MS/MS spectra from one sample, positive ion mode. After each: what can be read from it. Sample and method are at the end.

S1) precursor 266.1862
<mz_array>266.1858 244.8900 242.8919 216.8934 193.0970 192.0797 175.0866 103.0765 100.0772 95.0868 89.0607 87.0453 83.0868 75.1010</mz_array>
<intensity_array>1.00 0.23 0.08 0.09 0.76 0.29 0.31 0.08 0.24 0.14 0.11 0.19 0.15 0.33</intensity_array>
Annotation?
Ion formula C14H24N3O2+; adduct and structure open. A better scan would help confirm this. (p = 0.97). It comes off at 2.0 min.
Annotated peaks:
- 83.0868: C6H11+
- 87.0453: C4H7O2+
- 95.0868: C7H11+
- 100.0772: C5H10NO+
- 103.0765: C5H11O2+
- 193.0970: C10H13N2O2+ loss of C4H11N
- 266.1858: C14H24N3O2+ (precursor)

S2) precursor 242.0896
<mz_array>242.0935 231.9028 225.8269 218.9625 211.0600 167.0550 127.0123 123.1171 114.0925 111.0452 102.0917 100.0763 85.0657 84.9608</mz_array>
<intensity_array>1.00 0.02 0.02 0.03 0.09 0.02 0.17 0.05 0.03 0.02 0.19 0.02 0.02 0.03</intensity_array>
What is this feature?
Ion formula C11H13N3NaO2+; adduct and structure open. Another ion of the same compound would help confirm this. It comes off at 1.8 min.

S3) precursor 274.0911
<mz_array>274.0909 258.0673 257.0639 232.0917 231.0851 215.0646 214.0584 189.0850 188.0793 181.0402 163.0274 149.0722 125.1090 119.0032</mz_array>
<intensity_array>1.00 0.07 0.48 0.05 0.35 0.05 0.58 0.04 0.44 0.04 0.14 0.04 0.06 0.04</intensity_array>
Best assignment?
Best ion formula, uncertain: C10H13N5NaO3+. (p = 0.59). It comes off at 1.9 min.
Annotated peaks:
- 125.1090: C7H13N2+
- 149.0722: C8H9N2O+
- 214.0584: C9H9N3NaO2+ loss of CH4N2O
- 231.0851: C9H12N4NaO2+ loss of HNCO
- 257.0639: C10H10N4NaO3+ loss of NH3
- 274.0909: C10H13N5NaO3+ (precursor)

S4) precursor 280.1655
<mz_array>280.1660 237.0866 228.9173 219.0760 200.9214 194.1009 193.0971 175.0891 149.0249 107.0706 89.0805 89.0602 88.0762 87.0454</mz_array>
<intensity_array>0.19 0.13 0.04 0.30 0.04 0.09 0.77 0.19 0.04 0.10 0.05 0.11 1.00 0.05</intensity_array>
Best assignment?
Best ion formula, uncertain: C14H22N3O3+. (p = 0.52). It comes off at 1.7 min.
Annotated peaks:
- 87.0454: C4H7O2+
- 88.0762: C4H10NO+
- 107.0706: C4H11O3+
- 149.0249: C8H5O3+
- 175.0891: C10H11N2O+
- 193.0971: C10H13N2O2+ loss of C4H9NO
- 280.1660: C14H22N3O3+ (precursor)

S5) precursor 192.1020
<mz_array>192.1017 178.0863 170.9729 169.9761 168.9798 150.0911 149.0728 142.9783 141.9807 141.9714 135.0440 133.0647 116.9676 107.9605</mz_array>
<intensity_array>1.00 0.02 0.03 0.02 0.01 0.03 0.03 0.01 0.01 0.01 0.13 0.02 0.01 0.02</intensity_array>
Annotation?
Best ion formula, uncertain: C11H14NO2+. A better scan would help confirm this. (p = 0.89). It comes off at 1.9 min.
Annotated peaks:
- 133.0647: C9H9O+ loss of C2H5NO
- 135.0440: C8H7O2+ loss of C3H7N
- 150.0911: C9H12NO+ loss of C2H2O
- 178.0863: C10H12NO2+ loss of CH2
- 192.1017: C11H14NO2+ (precursor)

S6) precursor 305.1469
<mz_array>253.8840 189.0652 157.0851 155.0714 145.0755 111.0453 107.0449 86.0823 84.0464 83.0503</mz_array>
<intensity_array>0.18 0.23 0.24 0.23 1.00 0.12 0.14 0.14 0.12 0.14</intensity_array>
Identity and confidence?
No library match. Ranked ion formulas (unconfirmed): C16H21N2O4+ (score 0.09, explains 91%). Fragments with one fitting formula: 84.0464 C4H6NO+. It comes off at 1.8 min.

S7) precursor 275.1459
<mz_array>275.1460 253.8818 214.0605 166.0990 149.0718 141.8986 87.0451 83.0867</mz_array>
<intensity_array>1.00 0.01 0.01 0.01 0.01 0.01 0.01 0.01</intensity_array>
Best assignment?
Ion formula C11H24NaO6+; adduct and structure open. Another ion of the same compound would help confirm this. It comes off at 1.7 min.

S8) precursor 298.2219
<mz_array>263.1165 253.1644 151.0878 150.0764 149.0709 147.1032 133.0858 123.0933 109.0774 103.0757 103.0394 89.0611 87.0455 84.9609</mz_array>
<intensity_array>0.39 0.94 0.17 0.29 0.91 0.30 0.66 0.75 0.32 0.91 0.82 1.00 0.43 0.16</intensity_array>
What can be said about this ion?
Likely formula C13H28O6 ([M+NH4]+, ion C13H32NO6+). A better scan would help confirm this. (p = 0.71). It comes off at 1.7 min.
Annotated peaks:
- 87.0455: C4H7O2+
- 89.0611: C4H9O2+
- 103.0394: C4H7O3+
- 103.0757: C5H11O2+
- 147.1032: C7H15O3+
- 253.1644: C11H25O6+ loss of C2H7N

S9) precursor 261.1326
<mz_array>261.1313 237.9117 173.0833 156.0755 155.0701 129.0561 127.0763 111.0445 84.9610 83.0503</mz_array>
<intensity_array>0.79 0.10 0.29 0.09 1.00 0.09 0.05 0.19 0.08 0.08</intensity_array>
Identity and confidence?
Probably not a sample metabolite as such: magnesium adduct ion, MgC12H19N3O2+. (p = 0.65). It comes off at 1.7 min.

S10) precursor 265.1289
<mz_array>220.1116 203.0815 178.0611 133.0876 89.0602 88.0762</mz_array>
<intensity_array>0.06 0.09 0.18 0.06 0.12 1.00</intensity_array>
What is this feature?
Likely formula C12H16N4O3 ([M+H]+, ion C12H17N4O3+). (p = 0.87). It comes off at 1.8 min.
Annotated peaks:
- 88.0762: C4H10NO+
- 178.0611: C8H8N3O2+ loss of C4H9NO
- 203.0815: C11H11N2O2+ loss of CH6N2O
Possible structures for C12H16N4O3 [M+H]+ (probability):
- NC(=O)Nc1cccc(NC(=O)N2CCOCC2)c1 (in silico) 0.10
- NC(=O)Nc1ccc(NC(=O)N2CCOCC2)cc1 (in silico) 0.03
- other 0.87

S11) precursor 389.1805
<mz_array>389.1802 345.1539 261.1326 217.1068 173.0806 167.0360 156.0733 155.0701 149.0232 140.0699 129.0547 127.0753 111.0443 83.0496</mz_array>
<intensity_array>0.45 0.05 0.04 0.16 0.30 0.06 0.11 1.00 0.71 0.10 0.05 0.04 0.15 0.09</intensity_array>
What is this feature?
[M+H]+ of C18H28O9; best candidate, uncertain: 1,4,7,14,17-pentaoxacyclotricosane-8,13,18,23-tetrone, O=C1CCCCC(=O)OCCOC(=O)CCCCC(=O)OCCOCCO1. (p = 0.65). It comes off at 1.9 min.
Annotated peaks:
- 83.0496: C5H7O+
- 111.0443: C6H7O2+
- 127.0753: C7H11O2+
- 129.0547: C6H9O3+
- 149.0232: C8H5O3+
- 167.0360: C8H7O4+
- 173.0806: C8H13O4+
- 217.1068: C10H17O5+
- 261.1326: C12H21O6+
- 345.1539: C16H25O8+ loss of C2H4O
- 389.1802: C18H29O9+ (precursor)
Possible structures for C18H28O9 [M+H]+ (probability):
- 1,4,7,14,17-pentaoxacyclotricosane-8,13,18,23-tetrone, O=C1CCCCC(=O)OCCOC(=O)CCCCC(=O)OCCOCCO1 0.65
- other 0.35

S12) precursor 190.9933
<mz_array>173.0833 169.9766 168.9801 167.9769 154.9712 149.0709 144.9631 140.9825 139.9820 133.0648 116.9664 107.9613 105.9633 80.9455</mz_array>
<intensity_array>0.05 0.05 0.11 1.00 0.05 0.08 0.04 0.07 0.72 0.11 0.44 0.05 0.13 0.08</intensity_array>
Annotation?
Likely inorganic or metal-containing ion. (p = 0.80). It comes off at 1.7 min.

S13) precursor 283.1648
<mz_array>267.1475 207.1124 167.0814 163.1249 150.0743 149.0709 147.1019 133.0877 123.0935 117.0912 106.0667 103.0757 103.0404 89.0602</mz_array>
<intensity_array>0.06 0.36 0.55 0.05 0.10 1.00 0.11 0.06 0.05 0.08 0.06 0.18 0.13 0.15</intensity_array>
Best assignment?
Best ion formula, uncertain: C14H23N2O4+. (p = 0.53). It comes off at 1.9 min.
Annotated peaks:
- 103.0404: C4H7O3+
- 103.0757: C5H11O2+
- 106.0667: C7H8N+
- 117.0912: C6H13O2+
- 123.0935: C7H11N2+
- 147.1019: C7H15O3+
- 149.0709: C8H9N2O+
- 163.1249: C10H15N2+
- 167.0814: C8H11N2O2+
- 207.1124: C11H15N2O2+ loss of C3H8O2

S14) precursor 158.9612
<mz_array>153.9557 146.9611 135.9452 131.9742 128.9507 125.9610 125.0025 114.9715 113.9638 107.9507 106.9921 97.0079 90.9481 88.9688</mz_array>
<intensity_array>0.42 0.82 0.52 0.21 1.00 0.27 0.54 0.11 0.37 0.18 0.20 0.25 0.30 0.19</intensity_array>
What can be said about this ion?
Likely inorganic or metal-containing ion. (p = 0.80). It comes off at 1.8 min.

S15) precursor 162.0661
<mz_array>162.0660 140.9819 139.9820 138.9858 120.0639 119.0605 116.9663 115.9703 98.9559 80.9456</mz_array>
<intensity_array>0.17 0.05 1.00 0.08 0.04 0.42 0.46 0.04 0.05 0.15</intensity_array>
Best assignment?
Likely formula C8H7N3O ([M+H]+, ion C8H8N3O+). Some main peaks are unassigned, so the spectrum may be mixed. It comes off at 1.9 min.

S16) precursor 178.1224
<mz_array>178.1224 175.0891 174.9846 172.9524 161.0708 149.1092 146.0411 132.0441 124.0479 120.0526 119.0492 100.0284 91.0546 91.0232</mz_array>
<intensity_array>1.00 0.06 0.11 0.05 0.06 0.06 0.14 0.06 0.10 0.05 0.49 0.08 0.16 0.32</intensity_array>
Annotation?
Ion formula C11H16NO+; adduct and structure open. A better scan would help confirm this. It comes off at 1.9 min.

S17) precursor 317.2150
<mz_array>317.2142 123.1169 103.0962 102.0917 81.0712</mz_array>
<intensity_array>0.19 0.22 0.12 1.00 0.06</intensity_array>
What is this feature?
Likely formula C16H29NO5 ([M+H]+, ion C16H30NO5+). What was isolated is the M+1 isotope of that ion. (p = 0.85). It comes off at 1.7 min.

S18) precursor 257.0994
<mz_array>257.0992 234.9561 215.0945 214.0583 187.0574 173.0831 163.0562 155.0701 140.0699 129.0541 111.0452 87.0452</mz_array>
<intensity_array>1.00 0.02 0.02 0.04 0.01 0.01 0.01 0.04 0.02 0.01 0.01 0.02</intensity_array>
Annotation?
Best ion formula, uncertain: C10H18NaO6+. (p = 0.55). It comes off at 1.8 min.
Annotated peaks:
- 87.0452: C4H7O2+
- 111.0452: C6H7O2+
- 173.0831: C8H13O4+ loss of C2H5NaO2
- 187.0574: C6H12NaO5+ loss of C4H6O
- 215.0945: C10H15O5+ loss of H3NaO
- 257.0992: C10H18NaO6+ (precursor)
Possible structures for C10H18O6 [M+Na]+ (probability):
- 6-[2-(2-hydroxyethoxy)ethoxy]-6-oxohexanoic acid, O=C(O)CCCCC(=O)OCCOCCO 0.13
- OCCOC=COC=COCCOCCO 0.04
- other 0.83

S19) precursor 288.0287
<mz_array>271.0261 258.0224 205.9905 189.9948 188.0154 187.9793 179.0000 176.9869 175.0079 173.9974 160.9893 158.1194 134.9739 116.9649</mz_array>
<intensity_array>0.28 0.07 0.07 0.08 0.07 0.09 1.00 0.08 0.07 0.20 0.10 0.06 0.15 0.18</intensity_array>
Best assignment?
Probably not a sample metabolite as such: iron adduct ion, FeC10H16O6+. (p = 0.79). It comes off at 1.9 min.

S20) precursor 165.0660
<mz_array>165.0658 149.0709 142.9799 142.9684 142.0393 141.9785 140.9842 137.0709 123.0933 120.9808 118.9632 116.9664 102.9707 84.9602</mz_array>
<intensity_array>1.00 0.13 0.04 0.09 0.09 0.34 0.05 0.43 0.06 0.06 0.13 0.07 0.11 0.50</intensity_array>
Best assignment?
Best ion formula, uncertain: C8H9N2O2+. It comes off at 1.9 min.

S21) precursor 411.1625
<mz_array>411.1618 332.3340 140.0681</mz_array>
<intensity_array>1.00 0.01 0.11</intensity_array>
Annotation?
Ion formula C18H28NaO9+; adduct and structure open. Another ion of the same compound would help confirm this. It comes off at 1.6 min.

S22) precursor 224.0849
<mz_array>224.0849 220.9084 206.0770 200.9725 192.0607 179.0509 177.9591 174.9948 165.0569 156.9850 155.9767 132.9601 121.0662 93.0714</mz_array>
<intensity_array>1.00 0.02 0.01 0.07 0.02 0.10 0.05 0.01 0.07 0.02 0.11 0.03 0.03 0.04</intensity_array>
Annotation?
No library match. Formula: undetermined. Neutral losses: CH4O to 192.0607. Fragments with one fitting formula: 93.0714 C7H9+. It comes off at 1.7 min.

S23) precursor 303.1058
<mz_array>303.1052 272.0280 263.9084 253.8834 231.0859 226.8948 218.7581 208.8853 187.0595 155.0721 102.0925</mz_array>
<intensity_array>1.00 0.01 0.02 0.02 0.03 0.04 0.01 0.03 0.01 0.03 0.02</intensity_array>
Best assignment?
Best ion formula, uncertain: C11H20NaO8+. A better scan would help confirm this. It comes off at 1.6 min.

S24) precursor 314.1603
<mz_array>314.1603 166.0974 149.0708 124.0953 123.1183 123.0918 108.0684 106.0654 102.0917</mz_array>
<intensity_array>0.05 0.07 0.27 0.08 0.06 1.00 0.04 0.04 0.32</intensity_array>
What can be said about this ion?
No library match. Formula: undetermined. Fragments with one fitting formula: 123.1183 C9H15+. It comes off at 1.7 min.

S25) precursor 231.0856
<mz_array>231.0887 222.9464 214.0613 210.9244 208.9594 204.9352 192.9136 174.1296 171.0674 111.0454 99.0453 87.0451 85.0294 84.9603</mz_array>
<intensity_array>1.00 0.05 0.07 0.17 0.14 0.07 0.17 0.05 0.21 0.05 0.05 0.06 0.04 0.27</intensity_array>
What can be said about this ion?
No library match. Formula: undetermined. Neutral losses: NH3 to 214.0613, C5H8O4 to 99.0453, C6H10O4 to 85.0294. Fragments with one fitting formula: 87.0451 C4H7O2+, 85.0294 C4H5O2+. It comes off at 1.6 min.

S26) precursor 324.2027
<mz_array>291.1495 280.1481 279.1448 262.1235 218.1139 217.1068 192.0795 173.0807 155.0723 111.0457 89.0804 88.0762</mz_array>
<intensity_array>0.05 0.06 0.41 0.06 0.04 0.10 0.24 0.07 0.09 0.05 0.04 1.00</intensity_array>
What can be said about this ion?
Best ion formula, uncertain: C14H30NO7+. Another ion of the same compound would help confirm this. (p = 0.56). It comes off at 1.9 min.
Annotated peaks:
- 88.0762: C4H10NO+
- 111.0457: C6H7O2+
- 173.0807: C8H13O4+
- 279.1448: C12H23O7+ loss of C2H7N

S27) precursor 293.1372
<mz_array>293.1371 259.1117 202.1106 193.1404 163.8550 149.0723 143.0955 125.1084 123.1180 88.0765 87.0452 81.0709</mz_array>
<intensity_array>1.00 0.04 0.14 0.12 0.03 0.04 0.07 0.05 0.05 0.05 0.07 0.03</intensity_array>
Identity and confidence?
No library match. Formula: undetermined. Fragments with one fitting formula: 125.1084 C7H13N2+, 123.1180 C9H15+, 88.0765 C4H10NO+, 87.0452 C4H7O2+, 81.0709 C6H9+. It comes off at 1.7 min.

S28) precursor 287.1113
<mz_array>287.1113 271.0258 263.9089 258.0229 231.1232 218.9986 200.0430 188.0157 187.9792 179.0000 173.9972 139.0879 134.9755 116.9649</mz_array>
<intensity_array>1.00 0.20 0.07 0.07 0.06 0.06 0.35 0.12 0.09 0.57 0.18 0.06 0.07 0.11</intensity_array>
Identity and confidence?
Best ion formula, uncertain: C12H16N4NaO3+. Another ion of the same compound would help confirm this. It comes off at 1.9 min.

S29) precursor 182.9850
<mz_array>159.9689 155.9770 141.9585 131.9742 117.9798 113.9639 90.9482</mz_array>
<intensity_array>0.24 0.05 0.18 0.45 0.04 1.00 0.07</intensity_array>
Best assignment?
Likely inorganic or metal-containing ion. (p = 0.80). It comes off at 1.7 min.

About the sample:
Organism: Homo sapiens
MS platform: Q Exactive
Preparation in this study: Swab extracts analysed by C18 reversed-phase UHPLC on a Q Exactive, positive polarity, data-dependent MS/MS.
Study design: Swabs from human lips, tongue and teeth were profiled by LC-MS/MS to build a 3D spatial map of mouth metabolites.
Method: C18 RP-UHPLC, Q Exactive, positive mode
Material: mouth swab
Project: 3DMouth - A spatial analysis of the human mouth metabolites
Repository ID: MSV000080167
